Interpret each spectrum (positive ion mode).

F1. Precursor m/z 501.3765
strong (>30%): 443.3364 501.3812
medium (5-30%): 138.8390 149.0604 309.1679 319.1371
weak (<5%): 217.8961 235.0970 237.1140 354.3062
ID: Composition C26H54NaO7+; not identified further. This ion alone may not settle the call. Retention time: 447 s.

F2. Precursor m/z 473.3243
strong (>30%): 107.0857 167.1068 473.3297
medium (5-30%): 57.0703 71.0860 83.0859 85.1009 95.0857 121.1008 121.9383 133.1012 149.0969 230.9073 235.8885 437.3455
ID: Fragments with one fitting formula: 149.0969 C10H13O+, 133.1012 C10H13+, 121.1008 C9H13+, 107.0857 C8H11+, 95.0857 C7H11+, 85.1009 C6H13+, 83.0859 C6H11+, 71.0860 C5H11+, 57.0703 C4H9+. Candidate ion formulas, none certain: C29H45O5+, score 0.30. Retention time: 447 s.

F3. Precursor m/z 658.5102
strong (>30%): 89.0598 [C4H9O2+] 133.0861 [C6H13O3+]
medium (5-30%): 57.0704 [C4H9+] 71.0859 [C5H11+] 73.0651 [C4H9O+] 85.1014 [C6H13+] 87.0442 [C4H7O2+] 117.0910 [C6H13O2+] 177.1123 [C8H17O4+]
weak (<5%): 59.0496 69.0702 90.0630 99.1170 107.0704 113.1326 131.0704 183.2114 447.3441 459.2796
ID: Tentatively C13-Alcohol-10-ethoxylate, CCCCCCCCCCCCCOCCOCCOCCOCCOCCOCCOCCOCCOCCOCCO or a related isomer (C33H68O11, [M+NH4]+). Class: Organooxygen compounds. Confidence 0.52. Retention time: 447 s.
Candidates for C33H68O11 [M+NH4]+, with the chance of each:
C13-Alcohol-10-ethoxylate, CCCCCCCCCCCCCOCCOCCOCCOCCOCCOCCOCCOCCOCCOCCO 38%
CC(C)CCCCCCCCCCOCCOCCOCCOCCOCCOCCOCCOCCOCCOCCO 4%
not listed 58%

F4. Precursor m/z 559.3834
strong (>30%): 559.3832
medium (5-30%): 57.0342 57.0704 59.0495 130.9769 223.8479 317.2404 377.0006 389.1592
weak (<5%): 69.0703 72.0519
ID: Fragments with one fitting formula: 69.0703 C5H9+, 59.0495 C3H7O+, 57.0704 C4H9+, 57.0342 C3H5O+. Retention time: 450 s.

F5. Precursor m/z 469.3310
strong (>30%): 217.1588 [C15H21O+] 469.3295 [C30H45O4+ precursor]
medium (5-30%): 55.0548 [C4H7+] 57.0704 [C4H9+] 71.0860 [C5H11+] 81.0702 [C6H9+] 84.9338 87.0439 [C4H7O2+] 89.0596 93.0699 [C7H9+] 95.0858 [C7H11+] 97.1016 [C7H13+] 109.1019 [C8H13+] 111.0808 [C7H11O+] 123.1175 [C9H15+] 123.9546 133.0864 133.1013 [C10H13+] 189.1641 [C14H21+] 196.9671 218.1612 355.2326 441.3350 463.1013
weak (<5%): 54.9429
ID: Ion formula probably C30H45O4+. Confidence 0.86. Retention time: 450 s.

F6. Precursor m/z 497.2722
strong (>30%): 497.2723 [C24H42NaO9+ precursor]
medium (5-30%): 57.0704 [C4H9+] 71.0859 [C5H11+] 85.1014 [C6H13+] 87.0443 [C4H7O2+] 89.0598 [C4H9O2+] 103.0391 [C4H7O3+] 133.0862 [C6H13O3+] 155.0105 441.2121
weak (<5%): 59.0496 [C3H7O+] 69.0702 [C5H9+] 81.0703 90.0630 95.0857 [C7H11+] 97.1013 [C7H13+] 98.9842 103.0754 [C5H11O2+] 109.1005 123.1165 [C9H15+] 131.0702 [C6H11O3+] 147.0652 [C6H11O4+] 147.1023 [C7H15O3+] 163.0965 [C7H15O4+] 169.0504 [C8H9O4+] 175.0972 [C8H15O4+] 177.1125 [C8H17O4+] 191.0915 [C8H15O5+] 283.1728 293.1386 297.1544 [C12H25O8+] 367.1378 [C16H24NaO8+] 367.2074 395.2026 423.2006 [C20H32NaO8+] 437.2523 [C22H38NaO7+]
ID: Ion C24H42NaO9+, likely [M+Na]+ of C24H42O9; structure open. A better scan would help confirm this. Confidence 0.85. Retention time: 451 s.

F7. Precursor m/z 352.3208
strong (>30%): 67.0546 [C5H7+] 81.0702 [C6H9+] 95.0856 [C7H11+] 109.1013 [C8H13+] 335.2943 [C22H39O2+]
medium (5-30%): 55.0548 [C4H7+] 57.0703 [C4H9+] 69.0702 [C5H9+] 71.0859 [C5H11+] 79.0545 [C6H7+] 83.0856 [C6H11+] 93.0699 [C7H9+] 97.1012 [C7H13+] 107.0858 [C8H11+] 111.1161 [C8H15+] 121.1015 [C9H13+] 123.1169 [C9H15+] 131.0855 [C10H11+] 133.1015 [C10H13+] 135.1170 [C10H15+] 137.1325 [C10H17+] 141.1272 [C9H17O+] 147.1166 [C11H15+] 149.1326 [C11H17+] 161.1325 [C12H17+] 299.2732 [C22H35+] 317.2839 [C22H37O+] 336.2989 352.3202 [C22H42NO2+ precursor]
weak (<5%): 85.1021 97.0642 [C6H9O+] 151.1485 [C11H19+] 164.9475 173.1319 [C13H17+] 192.8233 193.1595 [C13H21O+]
ID: Tentatively the lipid FA 22:3 (C22H38O2, [M+NH4]+). Confidence 0.51. Retention time: 452 s.

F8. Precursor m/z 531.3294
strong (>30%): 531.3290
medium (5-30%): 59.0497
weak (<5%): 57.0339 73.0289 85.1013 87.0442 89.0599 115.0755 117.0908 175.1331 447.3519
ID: Fragments with one fitting formula: 87.0442 C4H7O2+, 73.0289 C3H5O2+, 59.0497 C3H7O+, 57.0339 C3H5O+. Candidate ion formulas, none certain: C29H48NaO7+, score 0.43; C24H52O10P+, score 0.41; C31H47O7+, score 0.11. Retention time: 453 s.

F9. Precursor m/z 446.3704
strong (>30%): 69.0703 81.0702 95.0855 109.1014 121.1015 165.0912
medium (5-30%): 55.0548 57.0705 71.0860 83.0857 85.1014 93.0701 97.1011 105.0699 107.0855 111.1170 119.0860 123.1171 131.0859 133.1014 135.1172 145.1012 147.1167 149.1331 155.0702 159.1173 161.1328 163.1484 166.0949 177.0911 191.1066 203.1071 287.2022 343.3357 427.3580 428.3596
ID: Ion formula probably C29H49O3+. What was isolated is the M+1 isotope of that ion. Confidence 0.72. Retention time: 453 s.

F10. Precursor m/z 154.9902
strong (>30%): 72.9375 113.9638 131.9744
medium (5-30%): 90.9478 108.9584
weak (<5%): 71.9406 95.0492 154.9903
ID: Reads as inorganic or metal-containing ion. Confidence 0.80. Retention time: 454 s.

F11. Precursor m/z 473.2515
strong (>30%): 473.2508 [C25H38NaO7+ precursor]
medium (5-30%): 455.3528
weak (<5%): 57.0703 [C4H9+] 59.0496 [C3H7O+] 64.9767 68.9949 [CH2NaO2+] 69.0701 [C5H9+] 71.0856 [C5H11+] 81.0700 [C6H9+] 87.0439 [C4H7O2+] 91.9304 95.0856 [C7H11+] 99.0441 [C5H7O2+] 105.0695 [C8H9+] 109.1010 [C8H13+] 119.0855 [C9H11+] 121.0648 [C8H9O+] 121.1016 [C9H13+] 123.1166 [C9H15+] 124.1203 127.0751 [C7H11O2+] 133.1013 [C10H13+] 135.1166 [C10H15+] 163.1482 [C12H19+] 173.1338 290.7845 409.3066 437.3455
ID: Ion formula probably C25H38NaO7+. This spectrum alone may not be enough to confirm it. Confidence 0.51. Retention time: 454 s.

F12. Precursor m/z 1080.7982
strong (>30%): 59.0497 [C3H7O+] 117.0908 [C6H13O2+]
medium (5-30%): 57.0340 [C3H5O+] 175.1336 [C9H19O3+]
weak (<5%): 87.0444 102.9598 115.0754 [C6H11O2+] 268.9147 307.7321 487.3735 542.3974 554.8141 625.1554
ID: [M+NH4]+ of C54H110O19; best candidate, uncertain: CC(O)COC(C)COC(C)COC(C)COC(C)COC(C)COC(C)COC(C)COC(C)COC(C)COC(C)COC(C)COC(C)COC(C)COC(C)COC(C)COC(C)COC(C)CO. Class: Organooxygen compounds. Confidence 0.56. Retention time: 454 s.
Candidates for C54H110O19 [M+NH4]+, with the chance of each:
CC(O)COC(C)COC(C)COC(C)COC(C)COC(C)COC(C)COC(C)COC(C)COC(C)COC(C)COC(C)COC(C)COC(C)COC(C)COC(C)COC(C)COC(C)CO 56%
not listed 44%

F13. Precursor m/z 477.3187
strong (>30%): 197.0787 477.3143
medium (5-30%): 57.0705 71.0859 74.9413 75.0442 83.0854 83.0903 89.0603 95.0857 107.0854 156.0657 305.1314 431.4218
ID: Fragments with one fitting formula: 156.0657 C7H10NO3+, 107.0854 C8H11+, 95.0857 C7H11+, 89.0603 C4H9O2+, 83.0854 C6H11+, 75.0442 C3H7O2+, 71.0859 C5H11+, 57.0705 C4H9+. Candidate ion formulas, none certain: C26H46NaO6+, score 0.18. Retention time: 455 s.

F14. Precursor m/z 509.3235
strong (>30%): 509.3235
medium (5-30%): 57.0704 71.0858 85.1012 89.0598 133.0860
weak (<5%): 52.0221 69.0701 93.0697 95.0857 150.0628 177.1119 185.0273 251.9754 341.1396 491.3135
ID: Fragments with one fitting formula: 133.0860 C6H13O3+, 95.0857 C7H11+, 93.0697 C7H9+, 89.0598 C4H9O2+, 85.1012 C6H13+, 71.0858 C5H11+, 69.0701 C5H9+, 57.0704 C4H9+. Candidate ion formulas, none certain: C27H45N2O7+, score 0.22. Retention time: 455 s.

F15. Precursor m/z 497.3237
strong (>30%): 497.3238 [C29H46NaO5+ precursor]
medium (5-30%): 57.0706 [C4H9+] 71.0858 [C5H11+] 85.1014 [C6H13+] 89.0600 95.0855 [C7H11+] 98.9845 133.0861 155.0105
weak (<5%): 81.0703 [C6H9+] 87.0444 [C4H7O2+] 111.9479 173.0215 [C8H6NaO3+] 379.7563 424.1450
ID: Ion formula probably C29H46NaO5+. This ion alone may not settle the call. Confidence 0.54. Retention time: 455 s.

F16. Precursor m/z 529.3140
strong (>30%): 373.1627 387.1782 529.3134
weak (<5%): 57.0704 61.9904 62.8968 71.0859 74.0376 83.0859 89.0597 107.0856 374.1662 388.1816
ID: Candidate ion formulas, none certain: C24H50O10P+, score 0.73; C29H46NaO7+, score 0.13; C26H50KO8+, score 0.12. Top candidate: [M+H]+ of C24H49O10P. Assuming C24H50O10P+: main product ions: 387.1782 C15H32O9P+, 373.1627 C14H30O9P+, 89.0597 C4H9O2+, 71.0859 C5H11+. Retention time: 456 s.

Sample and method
Organism: Homo sapiens
Acquired on: Q Exactive
Material: feces
Swab type: S3
Method: C18 RP-UHPLC Q Exactive positive
Extract: 50% methanol
Dataset: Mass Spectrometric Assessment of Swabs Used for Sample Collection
Tags: Swab, metabolomics, GNPS, feces
